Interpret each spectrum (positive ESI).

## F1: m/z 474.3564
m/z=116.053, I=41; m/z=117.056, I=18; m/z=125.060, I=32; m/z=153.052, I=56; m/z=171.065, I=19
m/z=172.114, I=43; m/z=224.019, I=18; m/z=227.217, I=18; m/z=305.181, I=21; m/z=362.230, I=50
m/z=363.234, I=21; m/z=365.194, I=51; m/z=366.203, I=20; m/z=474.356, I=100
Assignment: No formula scored well. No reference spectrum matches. tR 8.0 min.

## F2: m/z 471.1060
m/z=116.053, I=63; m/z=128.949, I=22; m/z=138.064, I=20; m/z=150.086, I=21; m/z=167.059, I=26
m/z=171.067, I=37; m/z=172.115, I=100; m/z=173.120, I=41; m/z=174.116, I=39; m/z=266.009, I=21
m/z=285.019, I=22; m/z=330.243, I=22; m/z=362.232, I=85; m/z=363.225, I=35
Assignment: No formula scored well. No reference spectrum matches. tR 8.1 min.

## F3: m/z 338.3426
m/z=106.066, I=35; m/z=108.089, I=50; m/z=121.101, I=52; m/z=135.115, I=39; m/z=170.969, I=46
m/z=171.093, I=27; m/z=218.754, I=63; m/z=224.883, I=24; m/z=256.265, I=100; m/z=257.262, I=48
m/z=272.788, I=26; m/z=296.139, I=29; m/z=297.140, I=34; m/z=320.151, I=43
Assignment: Best ion formula, uncertain: C22H44NO+. This scan alone may not settle the call. Some main peaks are unassigned, so the spectrum may be mixed. tR 8.1 min.

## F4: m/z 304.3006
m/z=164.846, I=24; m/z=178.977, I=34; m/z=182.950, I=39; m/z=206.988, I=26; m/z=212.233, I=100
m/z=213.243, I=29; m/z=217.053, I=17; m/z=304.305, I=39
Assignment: Best ion formula, uncertain: C21H38N+. Some main peaks are unassigned, so the spectrum may be mixed. tR 8.1 min.

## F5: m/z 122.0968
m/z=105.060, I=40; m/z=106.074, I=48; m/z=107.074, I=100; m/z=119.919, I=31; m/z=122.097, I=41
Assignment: Best ion formula, uncertain: C8H12N+. tR 8.1 min.

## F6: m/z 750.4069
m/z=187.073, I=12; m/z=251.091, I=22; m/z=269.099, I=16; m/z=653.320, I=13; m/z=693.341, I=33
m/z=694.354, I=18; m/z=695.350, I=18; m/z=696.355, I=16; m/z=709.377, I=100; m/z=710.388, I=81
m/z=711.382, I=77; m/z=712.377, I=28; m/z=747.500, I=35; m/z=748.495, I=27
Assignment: Formula candidates: C39H60NO13+ (78% of fragment height). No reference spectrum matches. tR 8.2 min.

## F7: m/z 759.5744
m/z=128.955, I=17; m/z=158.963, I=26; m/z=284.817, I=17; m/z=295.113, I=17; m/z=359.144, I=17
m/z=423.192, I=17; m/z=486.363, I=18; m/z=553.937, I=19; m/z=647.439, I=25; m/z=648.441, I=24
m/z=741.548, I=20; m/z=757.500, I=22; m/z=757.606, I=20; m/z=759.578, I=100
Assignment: Best ion formula, uncertain: C44H80NaO8+. This scan alone may not settle the call. Some main peaks are unassigned, so the spectrum may be mixed. tR 8.2 min.

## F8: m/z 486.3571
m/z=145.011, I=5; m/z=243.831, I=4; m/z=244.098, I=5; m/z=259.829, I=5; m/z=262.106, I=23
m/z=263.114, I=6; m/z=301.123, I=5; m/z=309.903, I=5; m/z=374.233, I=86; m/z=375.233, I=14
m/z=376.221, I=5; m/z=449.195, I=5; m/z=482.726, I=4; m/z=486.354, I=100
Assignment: Formula candidates: C30H48NO4+ (46% of fragment height). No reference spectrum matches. tR 8.2 min.

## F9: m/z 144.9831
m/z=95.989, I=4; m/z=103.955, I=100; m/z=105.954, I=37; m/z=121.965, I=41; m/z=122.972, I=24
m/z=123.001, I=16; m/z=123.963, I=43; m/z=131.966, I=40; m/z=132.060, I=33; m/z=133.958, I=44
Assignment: Likely inorganic or metal-containing ion. Estimated probability 0.80. tR 8.2 min.

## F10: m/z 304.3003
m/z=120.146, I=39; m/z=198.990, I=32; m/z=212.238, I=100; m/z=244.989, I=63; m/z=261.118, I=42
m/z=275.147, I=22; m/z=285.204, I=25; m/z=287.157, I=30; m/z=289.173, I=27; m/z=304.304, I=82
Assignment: Best ion formula, uncertain: C21H38N+. Some main peaks are unassigned, so the spectrum may be mixed. tR 8.2 min.

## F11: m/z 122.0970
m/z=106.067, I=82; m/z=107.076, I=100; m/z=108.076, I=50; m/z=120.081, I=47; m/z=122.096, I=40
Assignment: The ion is C8H12N+. This scan alone may not settle the call. tR 8.2 min.

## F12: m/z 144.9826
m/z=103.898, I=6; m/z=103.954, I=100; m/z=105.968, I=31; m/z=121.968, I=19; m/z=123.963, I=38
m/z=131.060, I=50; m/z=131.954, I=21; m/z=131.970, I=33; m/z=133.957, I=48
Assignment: Best ion formula, uncertain: C5H2N2NaS+. This scan alone may not settle the call. Some main peaks are unassigned, so the spectrum may be mixed. tR 8.2 min.

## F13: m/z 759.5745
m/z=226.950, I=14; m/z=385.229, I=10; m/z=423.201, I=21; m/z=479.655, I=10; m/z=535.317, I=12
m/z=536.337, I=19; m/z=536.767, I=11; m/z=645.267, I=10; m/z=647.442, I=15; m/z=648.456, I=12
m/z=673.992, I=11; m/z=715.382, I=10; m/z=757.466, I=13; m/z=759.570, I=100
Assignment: Best ion formula, uncertain: C44H80NaO8+. This scan alone may not settle the call. tR 8.2 min.

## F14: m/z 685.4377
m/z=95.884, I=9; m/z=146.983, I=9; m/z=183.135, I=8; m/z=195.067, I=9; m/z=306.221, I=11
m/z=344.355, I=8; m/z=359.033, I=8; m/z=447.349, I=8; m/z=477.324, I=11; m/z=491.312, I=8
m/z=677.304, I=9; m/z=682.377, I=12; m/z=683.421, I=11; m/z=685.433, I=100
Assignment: Best ion formula, uncertain: C42H63NaO4P+. Another ion of the same compound would help confirm this. tR 8.3 min.

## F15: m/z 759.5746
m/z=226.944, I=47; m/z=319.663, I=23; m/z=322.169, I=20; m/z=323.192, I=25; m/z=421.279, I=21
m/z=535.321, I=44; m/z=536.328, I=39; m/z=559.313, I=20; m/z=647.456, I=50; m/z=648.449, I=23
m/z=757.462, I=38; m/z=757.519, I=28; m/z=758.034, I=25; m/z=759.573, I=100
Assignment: Best ion formula, uncertain: C44H80NaO8+. This scan alone may not settle the call. tR 8.3 min.

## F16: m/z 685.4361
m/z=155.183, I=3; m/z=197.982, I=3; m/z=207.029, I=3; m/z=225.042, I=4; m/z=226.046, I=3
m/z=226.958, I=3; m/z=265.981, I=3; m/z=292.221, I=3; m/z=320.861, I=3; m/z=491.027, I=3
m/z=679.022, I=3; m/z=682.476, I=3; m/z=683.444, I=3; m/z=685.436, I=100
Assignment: The ion is C42H63NaO4P+. Another ion of the same compound would help confirm this. tR 8.3 min.

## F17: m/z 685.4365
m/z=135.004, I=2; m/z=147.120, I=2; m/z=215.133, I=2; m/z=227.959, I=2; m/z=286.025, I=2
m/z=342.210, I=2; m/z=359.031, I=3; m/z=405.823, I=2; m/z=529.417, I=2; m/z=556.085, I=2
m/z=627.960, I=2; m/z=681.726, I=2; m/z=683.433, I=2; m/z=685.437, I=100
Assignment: The ion is C42H63NaO4P+. Another ion of the same compound would help confirm this. tR 8.4 min.

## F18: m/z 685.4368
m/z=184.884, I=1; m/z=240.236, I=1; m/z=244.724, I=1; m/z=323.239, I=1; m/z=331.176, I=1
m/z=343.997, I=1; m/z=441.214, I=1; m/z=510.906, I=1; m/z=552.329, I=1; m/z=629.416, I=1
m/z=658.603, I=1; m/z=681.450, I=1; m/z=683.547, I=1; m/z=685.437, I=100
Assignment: The ion is C42H63NaO4P+. Another ion of the same compound would help confirm this. tR 8.4 min.

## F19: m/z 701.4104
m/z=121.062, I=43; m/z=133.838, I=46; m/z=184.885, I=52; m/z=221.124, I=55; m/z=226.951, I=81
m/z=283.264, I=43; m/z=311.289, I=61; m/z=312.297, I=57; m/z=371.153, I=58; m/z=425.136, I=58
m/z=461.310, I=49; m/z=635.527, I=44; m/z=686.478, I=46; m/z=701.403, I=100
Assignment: Best ion formula, uncertain: C42H63KO4P+. Another ion of the same compound would help confirm this. tR 8.5 min.

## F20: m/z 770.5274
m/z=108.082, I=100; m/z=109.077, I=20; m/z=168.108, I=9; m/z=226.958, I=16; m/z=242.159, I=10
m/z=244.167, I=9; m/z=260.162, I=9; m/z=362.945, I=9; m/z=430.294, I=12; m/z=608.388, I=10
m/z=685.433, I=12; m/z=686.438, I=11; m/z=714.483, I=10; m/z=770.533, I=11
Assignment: Small ions: 109.077 C6H9N2+, 108.082 C7H10N+. No formula scored well. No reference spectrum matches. tR 8.5 min.

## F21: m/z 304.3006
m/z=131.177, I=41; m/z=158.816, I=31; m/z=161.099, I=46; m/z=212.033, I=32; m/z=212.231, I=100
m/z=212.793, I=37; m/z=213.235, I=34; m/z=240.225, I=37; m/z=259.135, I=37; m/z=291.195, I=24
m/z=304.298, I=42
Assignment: Best ion formula, uncertain: C21H38N+. This scan alone may not settle the call. Some main peaks are unassigned, so the spectrum may be mixed. tR 8.5 min.

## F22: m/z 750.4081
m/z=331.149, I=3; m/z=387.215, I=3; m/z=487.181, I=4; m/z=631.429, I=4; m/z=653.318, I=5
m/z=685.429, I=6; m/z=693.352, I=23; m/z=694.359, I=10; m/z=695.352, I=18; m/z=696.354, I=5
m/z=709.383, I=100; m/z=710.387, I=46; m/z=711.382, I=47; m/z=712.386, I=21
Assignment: Formula candidates: C39H60NO13+ (94% of fragment height). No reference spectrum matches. tR 8.5 min.

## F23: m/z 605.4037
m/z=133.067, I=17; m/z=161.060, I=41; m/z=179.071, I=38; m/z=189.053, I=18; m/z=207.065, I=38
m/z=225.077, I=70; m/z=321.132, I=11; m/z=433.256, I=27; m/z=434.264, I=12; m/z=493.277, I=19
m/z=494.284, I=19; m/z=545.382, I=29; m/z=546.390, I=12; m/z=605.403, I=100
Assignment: Best ion formula, uncertain: C33H58NaO8+. Estimated probability 0.67. tR 8.5 min.
Annotated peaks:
  605.403 = C33H58NaO8+ (precursor)
  545.382 = C31H54NaO6+ (C2H4O2 lost)
  493.277 = C25H42NaO8+ (C8H16 lost)
  433.256 = C23H38NaO6+ (C10H20O2 lost)
  225.077 = C11H13O5+
  179.071 = C10H11O3+
  161.060 = C10H9O2+

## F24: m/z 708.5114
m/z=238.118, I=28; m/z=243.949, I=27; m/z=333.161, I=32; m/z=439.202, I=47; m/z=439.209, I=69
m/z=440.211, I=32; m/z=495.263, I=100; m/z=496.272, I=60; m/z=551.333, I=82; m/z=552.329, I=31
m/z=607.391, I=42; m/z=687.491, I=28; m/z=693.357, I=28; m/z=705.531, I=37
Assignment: Formula candidates: C37H75NO9P+ (78% of fragment height). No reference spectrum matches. tR 8.6 min.

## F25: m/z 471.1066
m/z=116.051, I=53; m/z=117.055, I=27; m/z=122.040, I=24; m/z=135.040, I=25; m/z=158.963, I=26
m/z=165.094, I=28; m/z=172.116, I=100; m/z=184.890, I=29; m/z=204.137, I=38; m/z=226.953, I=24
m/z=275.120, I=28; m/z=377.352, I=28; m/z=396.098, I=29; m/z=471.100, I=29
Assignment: Formula candidates: C19H23N2O10S+ (81% of fragment height). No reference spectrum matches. tR 8.7 min.

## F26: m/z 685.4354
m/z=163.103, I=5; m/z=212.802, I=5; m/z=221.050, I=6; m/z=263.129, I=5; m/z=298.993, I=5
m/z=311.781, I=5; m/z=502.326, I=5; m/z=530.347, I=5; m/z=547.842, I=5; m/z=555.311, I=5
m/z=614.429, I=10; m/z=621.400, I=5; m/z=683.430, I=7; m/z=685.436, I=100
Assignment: Best ion formula, uncertain: C42H63NaO4P+. Another ion of the same compound would help confirm this. tR 8.7 min.

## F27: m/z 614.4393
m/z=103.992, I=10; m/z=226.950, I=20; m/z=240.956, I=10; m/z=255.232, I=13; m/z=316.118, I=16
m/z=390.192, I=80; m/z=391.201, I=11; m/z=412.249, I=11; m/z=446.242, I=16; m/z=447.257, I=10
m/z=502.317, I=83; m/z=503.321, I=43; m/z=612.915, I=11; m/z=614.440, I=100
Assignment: Formula candidates: C30H65NO9P+ (72% of fragment height). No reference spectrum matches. tR 8.8 min.

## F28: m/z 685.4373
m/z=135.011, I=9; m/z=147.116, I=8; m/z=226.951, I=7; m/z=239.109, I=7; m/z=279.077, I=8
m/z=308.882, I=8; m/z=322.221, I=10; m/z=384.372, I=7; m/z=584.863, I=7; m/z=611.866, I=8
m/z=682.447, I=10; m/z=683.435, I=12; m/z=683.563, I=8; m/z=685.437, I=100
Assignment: Best ion formula, uncertain: C42H63NaO4P+. Another ion of the same compound would help confirm this. tR 8.8 min.

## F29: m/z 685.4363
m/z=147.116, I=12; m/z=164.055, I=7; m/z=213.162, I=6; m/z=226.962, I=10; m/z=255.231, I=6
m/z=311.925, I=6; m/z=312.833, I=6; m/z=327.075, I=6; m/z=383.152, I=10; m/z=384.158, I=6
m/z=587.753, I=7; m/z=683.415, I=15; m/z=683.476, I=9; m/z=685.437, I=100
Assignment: Best ion formula, uncertain: C42H63NaO4P+. Another ion of the same compound would help confirm this. tR 8.8 min.

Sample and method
Mass spectrometer: maXis
Material: natural product library compound MLS001141389
Run type: standard
Method: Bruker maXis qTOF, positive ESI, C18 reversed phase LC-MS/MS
Dataset: NIH Natural Products Library
